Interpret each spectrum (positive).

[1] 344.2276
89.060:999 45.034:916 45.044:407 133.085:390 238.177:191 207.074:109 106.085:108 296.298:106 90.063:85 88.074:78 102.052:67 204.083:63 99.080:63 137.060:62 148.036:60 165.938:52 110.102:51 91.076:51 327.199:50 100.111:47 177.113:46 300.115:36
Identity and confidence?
Low-mass fragments fit 89.060 C4H9O2+, 45.034 C2H5O+. Possible markers: 89.060 (polyethylene glycol unit). Retention 8705 s.

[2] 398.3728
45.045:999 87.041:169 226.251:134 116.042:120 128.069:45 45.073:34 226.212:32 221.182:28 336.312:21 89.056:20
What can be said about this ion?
Tentative formulas, best first: C23H48N3O2+ (score 0.10, explains 37%). Retention 8707 s.

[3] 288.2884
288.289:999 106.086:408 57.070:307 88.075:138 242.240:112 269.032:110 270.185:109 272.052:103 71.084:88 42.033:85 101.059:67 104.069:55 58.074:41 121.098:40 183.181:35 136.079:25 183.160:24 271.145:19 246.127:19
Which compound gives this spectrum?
The ion is C17H38NO2+. Retention 8709 s.
Peak formulas, by exact mass: 288.289 C17H38NO2+ precursor; 106.086 C4H12NO2+; 101.059 C5H9O2+; 88.075 C4H10NO+; 57.070 C4H9+; 42.033 C2H4N+
Candidates for C17H34O2 [M+NH4]+, with the chance of each: Methyl hexadecanoate, CCCCCCCCCCCCCCCC(=O)OC (0.30); FA 17:0, CCCCCCCCCCCCCCCCC(=O)O (0.14); none of these (0.56)

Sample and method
Organism or sample type: Homo sapiens
MS platform: 6545 Q-TOF LC/MS
Data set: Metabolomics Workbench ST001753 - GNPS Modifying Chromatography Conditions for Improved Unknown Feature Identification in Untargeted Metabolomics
Tags: GNPS
